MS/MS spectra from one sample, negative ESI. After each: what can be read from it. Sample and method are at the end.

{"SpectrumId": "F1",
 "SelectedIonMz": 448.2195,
 "ms2": [[59.014, 100, "C2H3O2-"], [61.988, 13], [71.014, 36, "C3H3O2-"], [89.025, 50, "C3H5O3-"], [101.025, 19, "C4H5O3-"], [113.024, 16, "C5H5O3-"], [119.035, 12, "C4H7O4-"], [161.046, 14, "C6H9O5-"], [165.055, 9, "C9H9O3-"], [167.108, 18, "C10H15O2-"], [179.056, 10, "C6H11O6-"], [213.101, 11, "C10H15NO4-•"], [247.918, 9], [405.212, 14, "C19H33O9- (HNCO lost)"], [431.976, 9]]}
Ion formula probably C20H34NO10-. Collision energy 27.5.

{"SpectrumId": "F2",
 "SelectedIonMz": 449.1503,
 "ms2": [[62.964, 25], [78.959, 57, "O3P-"], [80.975, 37, "H2O3P-"], [149.001, 17, "C4H6O4P-"], [160.842, 5], [205.160, 8, "C14H21O-"], [242.983, 6, "C5H9O7P2-"], [355.169, 20, "C18H28O5P- (CH3O3P lost)"], [385.179, 23], [449.150, 100, "C19H31O8P2- precursor"]]}
Likely formula C19H32O8P2 ([M-H]-, ion C19H31O8P2-). Collision energy 27.5.

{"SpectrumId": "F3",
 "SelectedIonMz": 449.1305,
 "ms2": [[59.014, 80, "C2H3O2-"], [71.014, 30, "C3H3O2-"], [89.025, 48, "C3H5O3-"], [101.025, 15, "C4H5O3-"], [105.020, 8, "C3H5O4-"], [107.050, 9, "C7H7O-"], [109.030, 7, "C6H5O2-"], [113.025, 14, "C5H5O3-"], [119.035, 17, "C4H7O4-"], [125.024, 9, "C6H5O3-"], [131.083, 100], [135.045, 17, "C8H7O2-"], [146.025, 10], [150.032, 40, "C8H6O3-•"], [161.046, 8, "C6H9O5-"], [165.056, 96, "C9H9O3-"], [173.082, 20, "C8H13O4-"], [173.105, 81], [179.035, 19, "C9H7O4-"], [179.056, 35, "C6H11O6-"], [191.035, 8, "C10H7O4-"], [209.046, 15, "C10H9O5-"], [258.062, 12], [259.060, 8], [286.058, 22], [287.056, 10, "C15H11O6-"], [359.098, 21, "C15H19O10- (C3H6O3 lost)"], [390.068, 9]]}
Composition C18H25O13-; not identified further. Collision energy 27.5.

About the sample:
Source given for the study: Clematis chinensis
Acquired on: Q Exactive
Project: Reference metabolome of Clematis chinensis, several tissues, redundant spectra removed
